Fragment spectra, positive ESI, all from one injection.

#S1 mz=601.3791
89.060 <23> (C4H9O2+), 133.084 <12> (C6H13O3+), 143.106 <100> (C8H15O2+), 144.110 <7>, 177.111 <15> (C8H17O4+), 213.146 <9>
265.163 <6> (C12H25O6+), 275.187 <6>, 599.336 <6>, 601.383 <13> (precursor)
Assignment: Ion formula probably C28H57O13+. This scan alone may not settle the call. Estimated probability 0.84. Eluted at 4.4 min.

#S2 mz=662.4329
89.059 <9> (C4H9O2+), 133.085 <9> (C6H13O3+), 143.106 <63> (C8H15O2+), 144.110 <6>, 177.113 <5>, 645.402 <16> (C30H61O14+)
646.412 <5>, 662.432 <100> (precursor)
Assignment: Likely CCCCCC(=O)OCCOCCOCCOCCOCCOCCOCCOCCOCCOCCOCCOCCO (C30H60O14, [M+NH4]+). Class: Fatty Acyls. Estimated probability 0.72. Eluted at 4.4 min.
Candidates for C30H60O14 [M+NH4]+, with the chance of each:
  CCCCCC(=O)OCCOCCOCCOCCOCCOCCOCCOCCOCCOCCOCCOCCO (72%)
  other (28%)

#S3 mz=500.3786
117.091 <94> (C6H13O2+), 131.070 <21> (C6H11O3+), 175.132 <30> (C9H19O3+), 233.174 <48> (C12H25O4+), 291.216 <22>, 483.352 <100> (C24H51O9+)
484.350 <39>, 497.202 <39>, 498.179 <16>, 500.376 <55> (precursor)
Assignment: Tentatively PPG (8), CC(O)COC(C)COC(C)COC(C)COC(C)COC(C)COC(C)COC(C)CO or a related isomer (C24H50O9, [M+NH4]+). Class: Organooxygen compounds. Estimated probability 0.65. Eluted at 4.4 min.
Candidates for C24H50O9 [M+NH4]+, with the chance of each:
  PPG (8), CC(O)COC(C)COC(C)COC(C)COC(C)COC(C)COC(C)COC(C)CO (43%)
  other (57%)

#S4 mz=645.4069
89.060 <11> (C4H9O2+), 118.095 <4>, 133.088 <17>, 143.107 <100> (C8H15O2+), 144.109 <9>, 177.113 <9>
213.149 <4>, 275.182 <8>, 645.407 <15> (precursor)
Assignment: Ion formula C30H61O14+; adduct and structure open. This scan alone may not settle the call. Estimated probability 0.92. Eluted at 4.4 min.

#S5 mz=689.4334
89.059 <16> (C4H9O2+), 143.072 <8>, 143.107 <100> (C8H15O2+), 144.107 <9>, 177.113 <20>, 213.146 <10>
215.157 <7>, 243.165 <9>, 275.197 <12>, 689.431 <35> (precursor)
Assignment: Ion formula probably C32H65O15+. This ion alone may not settle the call. Estimated probability 0.72. Eluted at 4.4 min.

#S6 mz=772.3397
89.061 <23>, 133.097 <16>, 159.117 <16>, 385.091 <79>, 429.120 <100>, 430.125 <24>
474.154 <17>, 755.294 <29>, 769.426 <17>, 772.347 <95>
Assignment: Low-mass fragments fit 159.117 C12H15+, 133.097 C5H13N2O2+. Eluted at 4.4 min.

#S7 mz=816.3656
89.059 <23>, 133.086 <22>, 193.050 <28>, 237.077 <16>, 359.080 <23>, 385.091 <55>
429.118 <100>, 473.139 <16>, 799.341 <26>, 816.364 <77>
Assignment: Low-mass fragments fit 133.086 C6H13O3+, 89.059 C4H9O2+. Eluted at 4.4 min.

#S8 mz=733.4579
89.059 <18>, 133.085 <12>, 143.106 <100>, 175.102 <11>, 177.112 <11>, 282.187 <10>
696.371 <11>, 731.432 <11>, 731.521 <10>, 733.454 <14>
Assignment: Low-mass fragments fit 143.106 C8H15O2+, 133.085 C6H13O3+, 89.059 C4H9O2+. Eluted at 4.5 min.

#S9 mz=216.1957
95.085 <9> (C7H11+), 113.097 <9>, 156.173 <9>, 174.184 <100> (C10H24NO+), 198.187 <13>, 216.195 <87> (precursor)
Assignment: Likely formula C12H25NO2 ([M+H]+, ion C12H26NO2+). This scan alone may not settle the call. Estimated probability 0.90. Eluted at 4.5 min.

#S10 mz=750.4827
87.044 <8> (C4H7O2+), 89.059 <10> (C4H9O2+), 143.106 <87> (C8H15O2+), 144.109 <11>, 159.098 <6>, 177.110 <9>
733.457 <16> (C34H69O16+), 747.375 <10>, 748.459 <6>, 750.485 <100> (precursor)
Assignment: Likely formula C34H68O16 ([M+NH4]+, ion C34H72NO16+). This scan alone may not settle the call. Estimated probability 0.83. Eluted at 4.5 min.
Candidates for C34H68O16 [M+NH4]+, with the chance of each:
  CCCCCC(=O)OCCOCCOCCOCCOCCOCCOCCOCCOCCOCCOCCOCCOCCOCCO (in silico) (16%)
  other (84%)

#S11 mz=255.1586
89.063 <8>, 122.986 <8>, 152.125 <7>, 152.157 <7>, 191.141 <9>, 195.138 <100> (C12H19O2+)
196.145 <14>, 237.151 <14>, 239.143 <10>, 255.158 <40> (precursor)
Assignment: Likely formula C14H22O4 ([M+H]+, ion C14H23O4+). Estimated probability 0.71. Eluted at 4.5 min.

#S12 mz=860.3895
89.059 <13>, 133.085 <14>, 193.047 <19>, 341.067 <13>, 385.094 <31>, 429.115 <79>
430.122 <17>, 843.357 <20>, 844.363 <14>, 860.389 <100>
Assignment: Low-mass fragments fit 89.059 C4H9O2+. Eluted at 4.5 min.

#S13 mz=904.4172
133.086 <12> (C6H13O3+), 193.046 <12>, 237.076 <14>, 385.093 <39> (C23H15NO5+•), 429.120 <43> (C15H25O14+), 430.119 <12>
473.142 <18> (C24H25O10+), 887.415 <14>, 888.391 <11> (C42H64O20+•), 904.417 <100> (precursor)
Assignment: Ion formula probably C42H66NO20+. Estimated probability 0.55. Eluted at 4.5 min.

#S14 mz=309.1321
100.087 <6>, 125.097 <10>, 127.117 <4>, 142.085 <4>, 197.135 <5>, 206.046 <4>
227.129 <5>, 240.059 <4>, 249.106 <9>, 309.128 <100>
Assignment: No confident match or formula. Eluted at 4.5 min.

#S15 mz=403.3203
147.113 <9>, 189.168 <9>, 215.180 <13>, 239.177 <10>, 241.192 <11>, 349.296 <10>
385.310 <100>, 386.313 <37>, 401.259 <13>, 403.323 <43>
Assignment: Ion formula probably C26H43O3+. Eluted at 4.5 min.

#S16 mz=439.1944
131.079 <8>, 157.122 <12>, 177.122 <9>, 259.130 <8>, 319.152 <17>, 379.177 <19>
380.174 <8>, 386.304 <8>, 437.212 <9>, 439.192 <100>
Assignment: Ion formula probably C20H32NaO9+. This scan alone may not settle the call. Eluted at 4.6 min.

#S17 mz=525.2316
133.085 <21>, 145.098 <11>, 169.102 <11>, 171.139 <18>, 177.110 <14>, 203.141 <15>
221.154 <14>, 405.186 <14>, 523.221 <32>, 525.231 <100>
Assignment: Ion formula probably C24H38NaO11+. This scan alone may not settle the call. Eluted at 4.6 min.

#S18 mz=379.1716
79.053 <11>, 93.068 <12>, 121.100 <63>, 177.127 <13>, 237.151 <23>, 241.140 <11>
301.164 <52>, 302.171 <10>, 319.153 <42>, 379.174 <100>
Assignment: Candidate ion formulas, none certain: C18H28NaO7+ (score 0.17, explains 60%). Low-mass fragments fit 121.100 C9H13+. Eluted at 4.6 min.

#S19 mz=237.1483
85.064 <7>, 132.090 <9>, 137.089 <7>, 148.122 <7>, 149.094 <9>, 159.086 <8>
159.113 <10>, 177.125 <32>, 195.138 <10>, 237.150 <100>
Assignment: Neutral losses: C2H2O to 195.138. Eluted at 4.6 min.

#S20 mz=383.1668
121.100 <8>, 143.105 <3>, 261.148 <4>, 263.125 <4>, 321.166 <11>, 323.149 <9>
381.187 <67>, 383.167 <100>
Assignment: Likely formula C17H28O8 ([M+Na]+, ion C17H28NaO8+). Eluted at 4.6 min.

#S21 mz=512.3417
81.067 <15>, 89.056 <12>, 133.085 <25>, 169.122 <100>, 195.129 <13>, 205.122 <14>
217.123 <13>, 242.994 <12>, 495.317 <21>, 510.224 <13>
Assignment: Low-mass fragments fit 169.122 C10H17O2+, 133.085 C6H13O3+. Eluted at 4.6 min.

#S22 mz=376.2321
121.100 <45> (C9H13+), 133.102 <9>, 161.132 <67> (C12H17+), 179.142 <44> (C12H19O+), 237.148 <12>, 239.164 <81> (C14H23O3+)
240.166 <9>, 299.184 <100> (C16H27O5+), 300.190 <12>, 301.164 <16> (C15H25O6+)
Assignment: Likely formula C18H30O7 ([M+NH4]+, ion C18H34NO7+). This scan alone may not settle the call. Estimated probability 0.89. Eluted at 4.7 min.

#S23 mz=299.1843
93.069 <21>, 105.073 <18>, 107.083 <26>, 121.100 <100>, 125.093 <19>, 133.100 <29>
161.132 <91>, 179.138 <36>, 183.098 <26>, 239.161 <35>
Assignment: Ion formula probably C16H27O5+. Eluted at 4.7 min.

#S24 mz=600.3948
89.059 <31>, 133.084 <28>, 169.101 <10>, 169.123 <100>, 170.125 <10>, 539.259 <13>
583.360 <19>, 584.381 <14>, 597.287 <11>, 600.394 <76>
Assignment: Low-mass fragments fit 89.059 C4H9O2+. Eluted at 4.7 min.

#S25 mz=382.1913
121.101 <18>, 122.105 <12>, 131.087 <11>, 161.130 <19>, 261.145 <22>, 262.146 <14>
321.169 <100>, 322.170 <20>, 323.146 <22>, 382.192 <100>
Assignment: Ion formula probably C18H30NaO7+. The selected precursor is its M+1 isotope peak. Estimated probability 0.77. Eluted at 4.7 min.

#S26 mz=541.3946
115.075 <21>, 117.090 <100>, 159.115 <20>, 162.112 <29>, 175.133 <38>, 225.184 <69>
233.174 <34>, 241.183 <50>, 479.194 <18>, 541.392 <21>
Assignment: Likely PPG (9), CC(O)COC(C)COC(C)COC(C)COC(C)COC(C)COC(C)COC(C)COC(C)CO (C27H56O10, [M+H]+). Eluted at 4.7 min.

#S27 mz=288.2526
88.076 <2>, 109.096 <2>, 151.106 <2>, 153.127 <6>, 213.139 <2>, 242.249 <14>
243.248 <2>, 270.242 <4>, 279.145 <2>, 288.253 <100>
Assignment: Ion formula C16H34NO3+; adduct and structure open. Eluted at 4.7 min.

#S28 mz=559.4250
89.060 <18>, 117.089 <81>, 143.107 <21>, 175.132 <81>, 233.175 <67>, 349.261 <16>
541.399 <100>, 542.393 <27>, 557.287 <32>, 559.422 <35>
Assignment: Low-mass fragments fit 143.107 C8H15O2+, 89.060 C4H9O2+. Eluted at 4.7 min.

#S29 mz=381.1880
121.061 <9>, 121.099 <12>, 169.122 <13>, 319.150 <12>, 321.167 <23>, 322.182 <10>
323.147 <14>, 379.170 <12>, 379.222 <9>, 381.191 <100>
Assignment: Candidate ion formulas, none certain: C18H30NaO7+ (score 0.10, explains 51%). Neutral losses: C2H4O2 to 321.167. Low-mass fragments fit 169.122 C10H17O2+. Eluted at 4.7 min.

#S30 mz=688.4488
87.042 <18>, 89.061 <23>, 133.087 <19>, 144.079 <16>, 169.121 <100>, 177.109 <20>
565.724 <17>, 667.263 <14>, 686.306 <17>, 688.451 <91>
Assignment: Low-mass fragments fit 169.121 C10H17O2+. Eluted at 4.7 min.

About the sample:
Sample origin: Homo sapiens
Acquired on: maXis impact HD
Study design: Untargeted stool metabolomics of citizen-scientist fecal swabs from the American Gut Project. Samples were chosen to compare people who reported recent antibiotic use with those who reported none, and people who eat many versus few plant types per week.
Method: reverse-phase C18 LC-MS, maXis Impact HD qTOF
Extract: 90% ethanol-water
Material: stool (fecal swab)
Dataset: American Gut Phase 1 - Metabolomics
